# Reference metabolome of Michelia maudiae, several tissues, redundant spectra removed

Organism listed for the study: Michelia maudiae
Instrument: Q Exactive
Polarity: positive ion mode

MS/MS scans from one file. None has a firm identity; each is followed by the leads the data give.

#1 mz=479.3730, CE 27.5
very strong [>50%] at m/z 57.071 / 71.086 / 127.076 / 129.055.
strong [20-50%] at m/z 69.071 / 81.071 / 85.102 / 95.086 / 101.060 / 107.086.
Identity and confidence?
By mass alone: 129.055 C6H9O3+, 127.076 C7H11O2+, 107.086 C8H11+, 101.060 C5H9O2+, 95.086 C7H11+, 85.102 C6H13+, 81.071 C6H9+.

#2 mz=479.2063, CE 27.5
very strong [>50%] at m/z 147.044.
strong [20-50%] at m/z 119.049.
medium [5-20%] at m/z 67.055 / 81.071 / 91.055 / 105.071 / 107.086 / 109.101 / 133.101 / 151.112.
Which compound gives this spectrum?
Tentative composition C28H31O7+.
Peak formulas, by exact mass: 151.112 = C10H15O+; 147.044 = C9H7O2+; 133.101 = C10H13+; 119.049 = C8H7O+; 109.101 = C8H13+; 107.086 = C8H11+; 105.071 = C8H9+; 91.055 = C7H7+; 81.071 = C6H9+; 67.055 = C5H7+

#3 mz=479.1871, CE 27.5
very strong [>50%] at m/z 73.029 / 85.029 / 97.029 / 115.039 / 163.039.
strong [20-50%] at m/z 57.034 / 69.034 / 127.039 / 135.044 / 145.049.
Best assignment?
[M+NH4]+ of C19H27NO12; a weak lead is Thalictricoside, O=[N+]([O-])CCc1ccc(OC2OC(COC3OCC(O)C(O)C3O)C(O)C(O)C2O)cc1 or something close to it.
Peak formulas, by exact mass: 163.039 = C9H7O3+; 145.049 = C6H9O4+; 135.044 = C8H7O2+; 127.039 = C6H7O3+; 115.039 = C5H7O3+; 97.029 = C5H5O2+; 85.029 = C4H5O2+; 73.029 = C3H5O2+; 69.034 = C4H5O+; 57.034 = C3H5O+
Structure candidates for C19H27NO12 [M+NH4]+, most likely first: 0.36 Thalictricoside, O=[N+]([O-])CCc1ccc(OC2OC(COC3OCC(O)C(O)C3O)C(O)C(O)C2O)cc1; 0.04 O=[N+]([O-])CCc1ccc(OC2OC(COC3OCC(O)(CO)C3O)C(O)C(O)C2O)cc1; 0.60 not listed

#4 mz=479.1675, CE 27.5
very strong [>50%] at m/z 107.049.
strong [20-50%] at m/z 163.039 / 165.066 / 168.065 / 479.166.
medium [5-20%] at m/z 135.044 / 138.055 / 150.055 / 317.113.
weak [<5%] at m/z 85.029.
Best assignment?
By mass alone: 168.065 C8H10NO3+, 138.055 C7H8NO2+, 107.049 C7H7O+.

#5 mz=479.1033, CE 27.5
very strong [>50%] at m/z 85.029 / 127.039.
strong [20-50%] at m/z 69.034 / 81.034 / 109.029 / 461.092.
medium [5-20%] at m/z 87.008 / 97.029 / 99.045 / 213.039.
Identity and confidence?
Likely formula C18H22O15 ([M+H]+, ion C18H23O15+).
Peak formulas, by exact mass: 461.092 = C18H21O14+ loss of H2O; 213.039 = C9H9O6+; 127.039 = C6H7O3+; 109.029 = C6H5O2+; 99.045 = C5H7O2+; 97.029 = C5H5O2+; 87.008 = C3H3O3+; 85.029 = C4H5O2+; 81.034 = C5H5O+; 69.034 = C4H5O+

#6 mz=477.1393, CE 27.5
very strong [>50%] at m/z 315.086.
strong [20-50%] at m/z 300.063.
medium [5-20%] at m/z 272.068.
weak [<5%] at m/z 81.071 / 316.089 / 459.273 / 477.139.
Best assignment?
[M+H]+ of C23H24O11; probably cirsimarin, COc1cc2oc(-c3ccc(OC4OC(CO)C(O)C(O)C4O)cc3)cc(=O)c2c(O)c1OC or a near isomer. Class: Flavonoids.
Peak formulas, by exact mass: 477.139 = precursor; 315.086 = C17H15O6+; 300.063 = C16H12O6+•; 272.068 = C15H12O5+•

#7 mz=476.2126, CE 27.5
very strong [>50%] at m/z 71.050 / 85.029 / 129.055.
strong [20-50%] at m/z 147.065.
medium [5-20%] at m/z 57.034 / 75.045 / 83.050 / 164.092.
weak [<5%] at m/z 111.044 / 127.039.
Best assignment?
[M+NH4]+ of C21H30O11; a weak lead is C=CCc1ccc(OC2OC(COC3OC(C)C(O)C(O)C3O)C(O)C(O)C2O)c(O)c1 or something close to it. Class: Organooxygen compounds.
Peak formulas, by exact mass: 164.092 = C6H14NO4+; 147.065 = C6H11O4+; 129.055 = C6H9O3+; 111.044 = C6H7O2+; 85.029 = C4H5O2+; 83.050 = C5H7O+; 75.045 = C3H7O2+; 71.050 = C4H7O+; 57.034 = C3H5O+
Structure candidates for C21H30O11 [M+NH4]+, most likely first: 0.11 C=CCc1ccc(OC2OC(COC3OC(C)C(O)C(O)C3O)C(O)C(O)C2O)c(O)c1; 0.07 C=CCc1ccc(O)c(OC2OC(COC3OC(C)C(O)C(O)C3O)C(O)C(O)C2O)c1; 0.82 not listed

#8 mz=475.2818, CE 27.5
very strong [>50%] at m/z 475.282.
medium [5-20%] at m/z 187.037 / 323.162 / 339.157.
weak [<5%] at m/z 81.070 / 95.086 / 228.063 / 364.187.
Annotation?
Tentative formulas, best first: C24H44O7P+ 0.73; C29H40NaO4+ 0.11. The first would be C24H43O7P as [M+H]+. Assuming C24H44O7P+: assigned ions: 339.157 C14H28O7P+, 323.162 C14H28O6P+, 187.037 C4H12O6P+, 95.086 C7H11+, 81.070 C6H9+.

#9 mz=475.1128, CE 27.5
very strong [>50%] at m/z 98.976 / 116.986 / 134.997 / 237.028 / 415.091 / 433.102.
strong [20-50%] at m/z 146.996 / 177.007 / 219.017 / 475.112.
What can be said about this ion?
Probably not a sample metabolite as such: calcium adduct ion, CaC18H27O12+.

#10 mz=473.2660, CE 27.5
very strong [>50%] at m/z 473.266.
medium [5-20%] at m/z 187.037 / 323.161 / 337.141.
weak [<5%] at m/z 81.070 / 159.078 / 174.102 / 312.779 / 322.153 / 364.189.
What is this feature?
By mass alone: 174.102 C10H12N3+, 81.070 C6H9+. Tentative formulas, best first: C27H33N6O2+ 0.10.

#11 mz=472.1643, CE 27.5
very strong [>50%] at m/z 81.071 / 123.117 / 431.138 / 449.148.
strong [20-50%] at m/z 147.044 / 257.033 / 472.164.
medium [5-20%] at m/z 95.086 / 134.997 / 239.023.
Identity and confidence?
By mass alone: 123.117 C9H15+, 95.086 C7H11+, 81.071 C6H9+.

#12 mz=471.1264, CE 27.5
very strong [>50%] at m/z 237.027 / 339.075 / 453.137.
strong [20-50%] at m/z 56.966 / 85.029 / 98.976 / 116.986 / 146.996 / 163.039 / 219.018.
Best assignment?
By mass alone: 85.029 C4H5O2+.

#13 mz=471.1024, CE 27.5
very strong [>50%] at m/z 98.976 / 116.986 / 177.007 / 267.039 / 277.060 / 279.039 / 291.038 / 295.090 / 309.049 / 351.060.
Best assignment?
Mass differences fit C6H10O5 to 309.049, C6H12O6 to 291.038.

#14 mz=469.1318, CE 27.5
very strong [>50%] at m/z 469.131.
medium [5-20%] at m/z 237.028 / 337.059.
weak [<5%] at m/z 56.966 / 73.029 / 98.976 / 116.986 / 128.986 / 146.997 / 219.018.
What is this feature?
Unassigned.

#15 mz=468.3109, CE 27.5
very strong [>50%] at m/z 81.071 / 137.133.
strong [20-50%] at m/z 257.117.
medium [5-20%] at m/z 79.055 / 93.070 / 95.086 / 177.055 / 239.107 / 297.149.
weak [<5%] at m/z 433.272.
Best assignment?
Likely formula C29H38O4 ([M+NH4]+, ion C29H42NO4+).
Peak formulas, by exact mass: 297.149 = C19H21O3+; 257.117 = C16H17O3+; 239.107 = C16H15O2+; 177.055 = C10H9O3+; 137.133 = C10H17+; 95.086 = C7H11+; 93.070 = C7H9+; 81.071 = C6H9+; 79.055 = C6H7+

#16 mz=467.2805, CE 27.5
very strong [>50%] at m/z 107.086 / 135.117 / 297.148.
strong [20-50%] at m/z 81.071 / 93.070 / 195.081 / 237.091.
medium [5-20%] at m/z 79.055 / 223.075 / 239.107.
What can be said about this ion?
Tentative formulas, best first: C29H39O5+ 0.67. Assuming C29H39O5+: peaks explained: 297.148 C19H21O3+, 239.107 C16H15O2+, 237.091 C16H13O2+, 223.075 C15H11O2+, 195.081 C14H11O+, 135.117 C10H15+, 107.086 C8H11+, 93.070 C7H9+, 81.071 C6H9+, 79.055 C6H7+.

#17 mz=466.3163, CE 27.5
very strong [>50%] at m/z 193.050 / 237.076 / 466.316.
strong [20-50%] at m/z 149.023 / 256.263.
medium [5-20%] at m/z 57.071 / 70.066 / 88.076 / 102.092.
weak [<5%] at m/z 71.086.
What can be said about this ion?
Tentative formulas, best first: C26H44NO6+ 0.80. Assuming C26H44NO6+: peaks explained: 256.263 C16H34NO+, 237.076 C12H13O5+, 193.050 C10H9O4+, 149.023 C8H5O3+, 102.092 C5H12NO+, 88.076 C4H10NO+, 71.086 C5H11+, 70.066 C4H8N+, 57.071 C4H9+.

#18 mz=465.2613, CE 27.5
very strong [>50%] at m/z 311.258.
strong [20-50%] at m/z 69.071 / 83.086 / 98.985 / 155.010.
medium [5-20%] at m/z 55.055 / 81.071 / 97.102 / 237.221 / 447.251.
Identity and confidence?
A weak lead: LPG 16:1, C22H43O9P, [M+H-H2O]+.
Peak formulas, by exact mass: 447.251 = C22H40O7P+ loss of H2O; 311.258 = C19H35O3+; 237.221 = C16H29O+; 155.010 = C3H8O5P+; 98.985 = H4O4P+; 97.102 = C7H13+; 83.086 = C6H11+; 81.071 = C6H9+; 69.071 = C5H9+; 55.055 = C4H7+

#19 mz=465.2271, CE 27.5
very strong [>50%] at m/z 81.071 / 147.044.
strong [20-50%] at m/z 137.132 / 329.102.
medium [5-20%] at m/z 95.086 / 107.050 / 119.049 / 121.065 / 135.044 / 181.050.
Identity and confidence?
Tentative composition C28H33O6+.
Peak formulas, by exact mass: 329.102 = C18H17O6+; 181.050 = C9H9O4+; 147.044 = C9H7O2+; 137.132 = C10H17+; 135.044 = C8H7O2+; 121.065 = C8H9O+; 119.049 = C8H7O+; 107.050 = C7H7O+; 95.086 = C7H11+; 81.071 = C6H9+

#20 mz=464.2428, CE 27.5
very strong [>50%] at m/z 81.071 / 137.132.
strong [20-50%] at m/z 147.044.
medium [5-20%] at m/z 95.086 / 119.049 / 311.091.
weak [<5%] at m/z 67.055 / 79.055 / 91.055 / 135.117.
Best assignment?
Tentative formulas, best first: C28H34NO5+ 0.80; C20H38N3O7S+ 0.10. Assuming C28H34NO5+: peaks explained: 311.091 C18H15O5+, 147.044 C9H7O2+, 137.132 C10H17+, 119.049 C8H7O+, 95.086 C7H11+, 81.071 C6H9+, 79.055 C6H7+.

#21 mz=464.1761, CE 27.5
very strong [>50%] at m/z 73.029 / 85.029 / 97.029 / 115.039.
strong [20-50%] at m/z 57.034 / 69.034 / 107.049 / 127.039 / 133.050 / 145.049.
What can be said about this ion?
[M+NH4]+ of C19H26O12; a weak lead is Gaultherin, COC(=O)c1ccccc1OC1OC(COC2OCC(O)C(O)C2O)C(O)C(O)C1O or something close to it. Class: Organooxygen compounds.
Peak formulas, by exact mass: 145.049 = C6H9O4+; 133.050 = C5H9O4+; 127.039 = C6H7O3+; 115.039 = C5H7O3+; 107.049 = C7H7O+; 97.029 = C5H5O2+; 85.029 = C4H5O2+; 73.029 = C3H5O2+; 69.034 = C4H5O+; 57.034 = C3H5O+
Structure candidates for C19H26O12 [M+NH4]+, most likely first: 0.63 Gaultherin, COC(=O)c1ccccc1OC1OC(COC2OCC(O)C(O)C2O)C(O)C(O)C1O; 0.37 not listed

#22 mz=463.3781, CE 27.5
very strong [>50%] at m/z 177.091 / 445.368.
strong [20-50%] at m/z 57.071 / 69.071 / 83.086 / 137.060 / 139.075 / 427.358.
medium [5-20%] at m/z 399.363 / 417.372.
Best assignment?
Likely formula C29H50O4 ([M+H]+, ion C29H51O4+).
Peak formulas, by exact mass: 445.368 = C29H49O3+ loss of H2O; 427.358 = C29H47O2+ loss of 2 H2O; 417.372 = C28H49O2+ loss of CH2O2; 399.363 = C28H47O+ loss of CH2O2 + H2O; 177.091 = C11H13O2+; 139.075 = C8H11O2+; 137.060 = C8H9O2+; 83.086 = C6H11+; 69.071 = C5H9+; 57.071 = C4H9+
Structure candidates for C29H50O4 [M+H]+, most likely first: 0.12 CC1=C(C)C(=O)C2(CCC(C)(O)CCCC(C)CCCC(C)CCCC(C)C)OC2(C)C1=O; 0.08 Alpha-Tocospiro A, CC(=O)C1(O)C(C)=C(C)C(=O)C12CCC(C)(CCCC(C)CCCC(C)CCCC(C)C)O2; 0.08 CC1=C(CCC(C)(O)CCCC(C)CCCC(C)CCCC(C)C)C(=O)C2(C)OC2(C)C1=O; 0.06 CC(=O)C12OC(C)(CCCC(C)CCCC(C)CCCC(C)C)CCC1(O)C(=O)C(C)=C2C; 0.04 CC1=C(C)C(=O)C2(CCC(C)(CCCC(C)CCCC(C)CCCC(C)C)O2)C(C)(O)C1=O; 0.62 not listed

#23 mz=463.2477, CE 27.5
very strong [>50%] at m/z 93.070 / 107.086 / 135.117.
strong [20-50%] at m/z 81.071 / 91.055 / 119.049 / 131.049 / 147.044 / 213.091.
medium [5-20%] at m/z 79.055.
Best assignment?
Likely formula C29H34O5 ([M+H]+, ion C29H35O5+). Class: Prenol lipids.
Peak formulas, by exact mass: 213.091 = C14H13O2+; 147.044 = C9H7O2+; 135.117 = C10H15+; 131.049 = C9H7O+; 119.049 = C8H7O+; 107.086 = C8H11+; 93.070 = C7H9+; 91.055 = C7H7+; 81.071 = C6H9+; 79.055 = C6H7+
Structure candidates for C29H34O5 [M+H]+, most likely first: 0.05 COCCOCOc1ccc(-c2ccc(C=CC(=O)O)cc2)cc1C12CC3CC(CC(C3)C1)C2; 0.05 COC(C)OCOc1ccc(C(=O)C=Cc2ccc(O)cc2)cc1C12CC3CC(CC(C3)C1)C2; 0.03 COCCOCOc1ccc(C(=O)C=Cc2ccc(O)cc2)cc1C12CC3CC(CC(C3)C1)C2; 0.87 not listed

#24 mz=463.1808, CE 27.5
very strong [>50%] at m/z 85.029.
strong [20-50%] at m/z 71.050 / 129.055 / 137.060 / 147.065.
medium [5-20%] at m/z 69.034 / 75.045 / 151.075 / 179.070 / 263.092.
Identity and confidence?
[M+H]+ of C20H30O12; probably Forsythoside E, CC1OC(OCC2OC(OCCc3ccc(O)c(O)c3)C(O)C(O)C2O)C(O)C(O)C1O or a near isomer. Class: Organooxygen compounds.
Peak formulas, by exact mass: 179.070 = C10H11O3+; 151.075 = C9H11O2+; 147.065 = C6H11O4+; 137.060 = C8H9O2+; 129.055 = C6H9O3+; 85.029 = C4H5O2+; 75.045 = C3H7O2+; 71.050 = C4H7O+; 69.034 = C4H5O+

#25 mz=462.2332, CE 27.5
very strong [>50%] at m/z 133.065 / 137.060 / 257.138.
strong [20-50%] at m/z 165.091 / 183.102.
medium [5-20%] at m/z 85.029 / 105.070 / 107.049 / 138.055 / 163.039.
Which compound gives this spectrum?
Tentative composition C21H36NO10+.
Peak formulas, by exact mass: 257.138 = C13H21O5+; 183.102 = C10H15O3+; 165.091 = C10H13O2+; 163.039 = C9H7O3+; 137.060 = C8H9O2+; 133.065 = C9H9O+; 107.049 = C7H7O+; 105.070 = C8H9+; 85.029 = C4H5O2+

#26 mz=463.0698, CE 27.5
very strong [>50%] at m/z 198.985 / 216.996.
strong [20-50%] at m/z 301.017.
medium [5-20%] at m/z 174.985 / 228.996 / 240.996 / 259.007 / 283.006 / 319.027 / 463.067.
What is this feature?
Mass differences fit C6H10O5 to 301.017. Tentative formulas, best first: C15H20NaO15+ 0.19.

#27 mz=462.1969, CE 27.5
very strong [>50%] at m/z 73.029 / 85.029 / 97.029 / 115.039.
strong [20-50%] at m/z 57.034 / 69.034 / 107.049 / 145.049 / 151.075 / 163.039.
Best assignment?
[M+NH4]+ of C20H28O11; a weak lead is C=CCc1ccc(O)c(OC2OC(COC3OCC(O)C(O)C3O)C(O)C(O)C2O)c1 or something close to it. Class: Organooxygen compounds.
Peak formulas, by exact mass: 163.039 = C9H7O3+; 151.075 = C9H11O2+; 145.049 = C6H9O4+; 115.039 = C5H7O3+; 107.049 = C7H7O+; 97.029 = C5H5O2+; 85.029 = C4H5O2+; 73.029 = C3H5O2+; 69.034 = C4H5O+; 57.034 = C3H5O+
Structure candidates for C20H28O11 [M+NH4]+, most likely first: 0.11 Forsythenside L, C=CCc1ccc(OC2OC(COC3OCC(O)C(O)C3O)C(O)C(O)C2O)c(O)c1; 0.11 C=CCc1ccc(O)c(OC2OC(COC3OCC(O)C(O)C3O)C(O)C(O)C2O)c1; 0.78 not listed

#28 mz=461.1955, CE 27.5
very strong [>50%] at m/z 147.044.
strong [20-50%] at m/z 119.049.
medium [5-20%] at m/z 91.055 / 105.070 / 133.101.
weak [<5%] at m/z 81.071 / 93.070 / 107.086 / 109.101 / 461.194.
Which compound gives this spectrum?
Tentative composition C28H29O6+.
Peak formulas, by exact mass: 461.194 = precursor; 147.044 = C9H7O2+; 133.101 = C10H13+; 119.049 = C8H7O+; 105.070 = C8H9+; 91.055 = C7H7+

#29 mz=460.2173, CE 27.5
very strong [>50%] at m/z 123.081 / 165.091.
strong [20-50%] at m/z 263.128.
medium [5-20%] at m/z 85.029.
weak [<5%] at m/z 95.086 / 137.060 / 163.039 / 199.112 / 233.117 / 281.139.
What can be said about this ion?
Tentative composition C21H34NO10+.
Peak formulas, by exact mass: 263.128 = C15H19O4+; 165.091 = C10H13O2+; 123.081 = C8H11O+; 85.029 = C4H5O2+

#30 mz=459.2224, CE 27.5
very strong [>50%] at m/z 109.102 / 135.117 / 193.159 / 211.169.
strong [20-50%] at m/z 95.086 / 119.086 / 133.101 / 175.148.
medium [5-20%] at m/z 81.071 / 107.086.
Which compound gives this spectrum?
[M+H]+ of C22H34O10; a weak lead is CC1=CC(=O)CC(C)(C)C1CCC(C)OC1OC(COC(=O)CC(=O)O)C(O)C(O)C1O or something close to it. Class: Fatty Acyls.
Peak formulas, by exact mass: 211.169 = C13H23O2+; 193.159 = C13H21O+; 175.148 = C13H19+; 135.117 = C10H15+; 133.101 = C10H13+; 119.086 = C9H11+; 109.102 = C8H13+; 107.086 = C8H11+; 95.086 = C7H11+; 81.071 = C6H9+
Structure candidates for C22H34O10 [M+H]+, most likely first: 0.69 CC1=CC(=O)CC(C)(C)C1CCC(C)OC1OC(COC(=O)CC(=O)O)C(O)C(O)C1O; 0.31 not listed
